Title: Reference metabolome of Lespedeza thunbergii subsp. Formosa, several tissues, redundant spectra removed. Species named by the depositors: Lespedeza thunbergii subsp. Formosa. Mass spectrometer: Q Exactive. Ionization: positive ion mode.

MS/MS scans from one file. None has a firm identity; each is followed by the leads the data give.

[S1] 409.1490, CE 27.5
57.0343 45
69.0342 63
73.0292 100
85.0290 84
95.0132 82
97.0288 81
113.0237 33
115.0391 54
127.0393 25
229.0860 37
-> Tentative composition C20H25O9+. Confidence 0.83.
Peaks:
- 229.0860: C14H13O3+
- 127.0393: C6H7O3+
- 115.0391: C5H7O3+
- 113.0237: C5H5O3+
- 97.0288: C5H5O2+
- 95.0132: C5H3O2+
- 85.0290: C4H5O2+
- 73.0292: C3H5O2+
- 69.0342: C4H5O+
- 57.0343: C3H5O+

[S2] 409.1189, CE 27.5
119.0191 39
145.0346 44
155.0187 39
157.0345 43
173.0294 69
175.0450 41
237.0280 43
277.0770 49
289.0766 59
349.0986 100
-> Precursor loses C2H4O2 to 349.0986, C5H8O4 to 277.0770.

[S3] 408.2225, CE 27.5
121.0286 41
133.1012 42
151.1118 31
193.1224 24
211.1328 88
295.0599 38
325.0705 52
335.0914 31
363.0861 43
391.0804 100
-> Ion C18H34NO9+, likely [M+NH4]+ of C18H30O9; structure open. Much of the strong signal is not assigned to this ion.

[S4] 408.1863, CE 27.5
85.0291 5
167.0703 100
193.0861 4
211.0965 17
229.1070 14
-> [M+NH4]+ of C17H26O10; a weak lead is COc1cc(CC(O)CO)cc(OC)c1OC1OC(CO)C(O)C(O)C1O or something close to it. Confidence 0.52.
Peaks:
- 229.1070: C11H17O5+
- 211.0965: C11H15O4+
- 167.0703: C9H11O3+
- 85.0291: C4H5O2+
Ranked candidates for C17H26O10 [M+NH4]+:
- COc1cc(CC(O)CO)cc(OC)c1OC1OC(CO)C(O)C(O)C1O, p=52%
- Todatriol glucoside, COc1cc(CC(O)COC2OC(CO)C(O)C(O)C2O)cc(O)c1OC, p=10%
- COc1cc(CC(O)COC2OC(CO)C(O)C(O)C2O)cc(OC)c1O, p=6%
- something else, p=32%

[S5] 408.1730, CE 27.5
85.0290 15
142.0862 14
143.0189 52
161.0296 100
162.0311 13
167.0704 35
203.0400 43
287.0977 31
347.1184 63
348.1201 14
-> Fragments with one fitting formula: 142.0862 C7H12NO2+, 85.0290 C4H5O2+.

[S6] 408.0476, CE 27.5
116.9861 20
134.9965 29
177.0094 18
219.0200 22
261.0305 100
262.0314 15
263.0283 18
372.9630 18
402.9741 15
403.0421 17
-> Reads as metal adduct ion. Confidence 0.54.

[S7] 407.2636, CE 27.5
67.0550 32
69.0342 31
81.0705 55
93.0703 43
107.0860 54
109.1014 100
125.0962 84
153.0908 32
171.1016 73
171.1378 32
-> Formula candidates: C20H39O8+ (82% of fragment height). The first would be C20H38O8 as [M+H]+. Assuming C20H39O8+: peaks explained: 171.1378 C10H19O2+, 171.1016 C9H15O3+, 153.0908 C9H13O2+, 125.0962 C8H13O+, 109.1014 C8H13+, 107.0860 C8H11+, 93.0703 C7H9+, 81.0705 C6H9+, 69.0342 C4H5O+, 67.0550 C5H7+. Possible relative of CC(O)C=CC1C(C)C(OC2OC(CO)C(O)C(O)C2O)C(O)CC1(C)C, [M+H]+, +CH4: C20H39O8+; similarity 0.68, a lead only.

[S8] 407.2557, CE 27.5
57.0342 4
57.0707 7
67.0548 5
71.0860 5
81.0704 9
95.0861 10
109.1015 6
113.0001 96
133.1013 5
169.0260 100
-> Ion C20H40O6P+, likely [M+H]+ of C20H39O6P; structure open. Confidence 0.80.
Peaks:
- 169.0260: C4H10O5P+
- 133.1013: C10H13+
- 113.0001: CH6O4P+
- 109.1015: C8H13+
- 95.0861: C7H11+
- 81.0704: C6H9+
- 71.0860: C5H11+
- 67.0548: C5H7+
- 57.0707: C4H9+
- 57.0342: C3H5O+
Ranked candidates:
- CCCCCCCCCCCCCCCC(=O)OCC1COP(=O)(OC)O1 as [M+H]+ (in silico), p=16%
- CCCCCCCCCCCCCCCC(=O)OCC(O)COP(=O)(O)OC as [M+H-H2O]+, p=9%
- something else, p=75%

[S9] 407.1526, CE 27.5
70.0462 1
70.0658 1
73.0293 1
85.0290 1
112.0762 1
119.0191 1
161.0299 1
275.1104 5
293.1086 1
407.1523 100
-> Precursor loses C5H8O4 to 275.1104. Fragments with one fitting formula: 112.0762 C6H10NO+, 85.0290 C4H5O2+, 70.0658 C4H8N+.

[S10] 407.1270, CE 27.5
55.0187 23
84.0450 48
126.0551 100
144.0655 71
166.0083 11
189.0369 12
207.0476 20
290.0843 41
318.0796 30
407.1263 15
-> Ion C19H23N2O6S+, likely [M+H]+ of C19H22N2O6S; structure open. Confidence 0.76.
Peaks:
- 407.1263: C19H23N2O6S+ precursor
- 318.0796: C16H16NO4S+ (C3H7NO2 lost)
- 290.0843: C15H16NO3S+
- 207.0476: C11H11O2S+
- 189.0369: C11H9OS+
- 166.0083: C8H6O2S+•
- 144.0655: C6H10NO3+
- 126.0551: C6H8NO2+
- 84.0450: C4H6NO+
- 55.0187: C3H3O+

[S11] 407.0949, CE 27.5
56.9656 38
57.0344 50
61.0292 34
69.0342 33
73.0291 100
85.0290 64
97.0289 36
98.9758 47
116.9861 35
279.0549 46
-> Tentative composition C12H24O13P+.

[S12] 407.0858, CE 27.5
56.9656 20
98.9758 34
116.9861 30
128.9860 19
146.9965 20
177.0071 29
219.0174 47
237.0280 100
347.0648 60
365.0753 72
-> Precursor loses C2H2O to 365.0753, C2H4O2 to 347.0648.

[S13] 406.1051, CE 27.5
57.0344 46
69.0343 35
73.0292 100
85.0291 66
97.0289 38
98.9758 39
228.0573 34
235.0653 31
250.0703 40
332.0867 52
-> Fragments with one fitting formula: 97.0289 C5H5O2+, 85.0291 C4H5O2+.

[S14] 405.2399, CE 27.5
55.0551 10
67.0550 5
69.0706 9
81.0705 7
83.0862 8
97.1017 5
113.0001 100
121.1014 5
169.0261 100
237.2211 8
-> Fragments with one fitting formula: 121.1014 C9H13+, 97.1017 C7H13+, 83.0862 C6H11+, 81.0705 C6H9+. Formula candidates: C20H38O6P+ (75% of fragment height).

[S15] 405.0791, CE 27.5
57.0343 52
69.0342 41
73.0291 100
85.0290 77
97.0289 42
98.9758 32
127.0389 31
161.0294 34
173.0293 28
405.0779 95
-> Fragments with one fitting formula: 127.0389 C6H7O3+, 97.0289 C5H5O2+, 85.0290 C4H5O2+, 73.0291 C3H5O2+, 69.0342 C4H5O+.

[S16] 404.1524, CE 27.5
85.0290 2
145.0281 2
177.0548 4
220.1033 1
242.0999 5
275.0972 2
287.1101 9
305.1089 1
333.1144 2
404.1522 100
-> Precursor loses C6H10O5 to 242.0999. Fragments with one fitting formula: 85.0290 C4H5O2+.

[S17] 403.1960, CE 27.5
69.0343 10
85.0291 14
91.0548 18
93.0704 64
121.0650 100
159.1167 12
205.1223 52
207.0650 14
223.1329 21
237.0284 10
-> Ion C19H31O9+, likely [M+H]+ of C19H30O9; structure open. Confidence 0.79.
Peaks:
- 223.1329: C13H19O3+
- 207.0650: C11H11O4+
- 205.1223: C13H17O2+
- 159.1167: C12H15+
- 121.0650: C8H9O+
- 93.0704: C7H9+
- 91.0548: C7H7+
- 85.0291: C4H5O2+
- 69.0343: C4H5O+

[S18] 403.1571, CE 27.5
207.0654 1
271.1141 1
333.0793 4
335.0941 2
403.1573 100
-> [M+Na]+ of C16H28O10; a weak lead is C=CC(C)(C)OC1OC(COC2OCC(O)(CO)C2O)C(O)C(O)C1O or something close to it. Confidence 0.61.
Peaks:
- 403.1573: C16H28NaO10+ precursor
- 333.0793: C11H18NaO10+ (C5H10 lost)
- 207.0654: C11H11O4+
Ranked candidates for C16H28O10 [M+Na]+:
- C=CC(C)(C)OC1OC(COC2OCC(O)(CO)C2O)C(O)C(O)C1O, p=8%
- Prenyl apiosyl-(1->6)-glucoside, CC(C)=CCOC1OC(COC2OCC(O)(CO)C2O)C(O)C(O)C1O, p=3%
- C=CC(C)(C)OC1OC(COC2OCC(O)C(O)C2O)C(O)C(O)C1O (in silico), p=3%
- something else, p=86%

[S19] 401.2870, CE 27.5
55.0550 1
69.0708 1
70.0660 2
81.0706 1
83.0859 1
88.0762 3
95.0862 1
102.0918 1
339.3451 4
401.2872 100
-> Fragments with one fitting formula: 102.0918 C5H12NO+, 95.0862 C7H11+, 88.0762 C4H10NO+, 83.0859 C6H11+.

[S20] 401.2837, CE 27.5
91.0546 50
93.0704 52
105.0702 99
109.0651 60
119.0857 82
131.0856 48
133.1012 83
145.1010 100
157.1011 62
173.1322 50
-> Formula candidates: C29H37O+ (96% of fragment height). Assuming C29H37O+: fragment formulas: 173.1322 C13H17+, 157.1011 C12H13+, 145.1010 C11H13+, 133.1012 C10H13+, 131.0856 C10H11+, 119.0857 C9H11+, 109.0651 C7H9O+, 105.0702 C8H9+, 93.0704 C7H9+, 91.0546 C7H7+.

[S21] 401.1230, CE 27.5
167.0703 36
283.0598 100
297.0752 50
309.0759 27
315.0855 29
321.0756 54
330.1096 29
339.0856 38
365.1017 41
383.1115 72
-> [M+H]+ of C21H20O8; a weak lead is Torosaflavone A, CC1OC(c2c(O)cc3oc(-c4ccc(O)cc4)cc(=O)c3c2O)CC(O)C1O or something close to it. Confidence 0.50.
Peaks:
- 365.1017: C21H17O6+ (2 H2O lost)
- 339.0856: C19H15O6+ (C2H6O2 lost)
- 330.1096: C18H18O6+•
- 321.0756: C19H13O5+ (C2H8O3 lost)
- 309.0759: C18H13O5+ (C3H8O3 lost)
- 297.0752: C17H13O5+
- 283.0598: C16H11O5+
- 167.0703: C9H11O3+
Ranked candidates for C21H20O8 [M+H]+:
- Torosaflavone A, CC1OC(c2c(O)cc3oc(-c4ccc(O)cc4)cc(=O)c3c2O)CC(O)C1O, p=6%
- 7-De-O-methylaciculatin, CC1OC(c2c(O)cc(O)c3c(=O)cc(-c4ccc(O)cc4)oc23)CC(O)C1O, p=4%
- something else, p=90%

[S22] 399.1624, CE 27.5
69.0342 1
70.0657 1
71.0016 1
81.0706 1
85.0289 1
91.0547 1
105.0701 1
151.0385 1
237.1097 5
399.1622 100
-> Precursor loses C6H10O5 to 237.1097. Fragments with one fitting formula: 105.0701 C8H9+, 91.0547 C7H7+, 85.0289 C4H5O2+, 81.0706 C6H9+, 70.0657 C4H8N+.

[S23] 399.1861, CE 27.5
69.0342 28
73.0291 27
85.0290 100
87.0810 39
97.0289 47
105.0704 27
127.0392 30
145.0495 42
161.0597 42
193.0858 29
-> Ion C16H31O11+, likely [M+H]+ of C16H30O11; structure open. Confidence 0.75.
Peaks:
- 193.0858: C11H13O3+
- 161.0597: C10H9O2+
- 145.0495: C6H9O4+
- 127.0392: C6H7O3+
- 105.0704: C8H9+
- 97.0289: C5H5O2+
- 87.0810: C5H11O+
- 85.0290: C4H5O2+
- 73.0291: C3H5O2+
- 69.0342: C4H5O+

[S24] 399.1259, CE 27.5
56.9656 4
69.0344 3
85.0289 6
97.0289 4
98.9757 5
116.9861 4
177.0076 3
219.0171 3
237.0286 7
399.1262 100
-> Fragments with one fitting formula: 97.0289 C5H5O2+, 85.0289 C4H5O2+.

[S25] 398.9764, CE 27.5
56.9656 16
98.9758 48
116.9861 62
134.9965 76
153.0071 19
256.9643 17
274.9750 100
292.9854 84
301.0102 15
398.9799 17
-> Reads as inorganic or metal-containing ion. Confidence 0.80.

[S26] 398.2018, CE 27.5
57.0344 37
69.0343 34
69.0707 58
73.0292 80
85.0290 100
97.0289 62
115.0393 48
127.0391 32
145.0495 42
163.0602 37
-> [M+NH4]+ of C16H28O10; a weak lead is C=C(C)CCOC1OC(COC2OCC(O)C(O)C2O)C(O)C(O)C1O or something close to it. Confidence 0.52.
Peaks:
- 163.0602: C6H11O5+
- 145.0495: C6H9O4+
- 127.0391: C6H7O3+
- 115.0393: C5H7O3+
- 97.0289: C5H5O2+
- 85.0290: C4H5O2+
- 73.0292: C3H5O2+
- 69.0707: C5H9+
- 69.0343: C4H5O+
- 57.0344: C3H5O+

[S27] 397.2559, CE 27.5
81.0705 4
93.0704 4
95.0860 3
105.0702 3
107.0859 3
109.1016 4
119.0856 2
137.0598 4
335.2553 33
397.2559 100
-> Ion C20H38NaO6+, likely [M+Na]+ of C20H38O6; structure open. Confidence 0.77.
Peaks:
- 397.2559: C20H38NaO6+ precursor
- 335.2553: C19H36NaO3+ (CH2O3 lost)
- 137.0598: C8H9O2+
- 119.0856: C9H11+
- 109.1016: C8H13+
- 107.0859: C8H11+
- 105.0702: C8H9+
- 95.0860: C7H11+
- 93.0704: C7H9+
- 81.0705: C6H9+

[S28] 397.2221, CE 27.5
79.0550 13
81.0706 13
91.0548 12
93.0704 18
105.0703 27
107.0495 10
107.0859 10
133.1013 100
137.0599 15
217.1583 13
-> Ion C21H33O7+, likely [M+H]+ of C21H32O7; structure open. Confidence 0.82.
Peaks:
- 217.1583: C15H21O+
- 137.0599: C8H9O2+
- 133.1013: C10H13+
- 107.0859: C8H11+
- 107.0495: C7H7O+
- 105.0703: C8H9+
- 93.0704: C7H9+
- 91.0548: C7H7+
- 81.0706: C6H9+
- 79.0550: C6H7+

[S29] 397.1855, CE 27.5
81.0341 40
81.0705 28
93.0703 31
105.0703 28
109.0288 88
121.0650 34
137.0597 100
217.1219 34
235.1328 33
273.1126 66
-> Tentative composition C20H29O8+. Confidence 0.88.
Peaks:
- 235.1328: C14H19O3+
- 217.1219: C14H17O2+
- 137.0597: C8H9O2+
- 121.0650: C8H9O+
- 109.0288: C6H5O2+
- 105.0703: C8H9+
- 93.0703: C7H9+
- 81.0705: C6H9+
- 81.0341: C5H5O+

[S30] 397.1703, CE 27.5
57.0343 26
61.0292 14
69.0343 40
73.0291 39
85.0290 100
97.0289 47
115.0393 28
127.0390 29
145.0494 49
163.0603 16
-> Ion C16H29O11+, likely [M+H]+ of C16H28O11; structure open. Confidence 0.84.
Peaks:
- 163.0603: C6H11O5+
- 145.0494: C6H9O4+
- 127.0390: C6H7O3+
- 115.0393: C5H7O3+
- 97.0289: C5H5O2+
- 85.0290: C4H5O2+
- 73.0291: C3H5O2+
- 69.0343: C4H5O+
- 61.0292: C2H5O2+
- 57.0343: C3H5O+
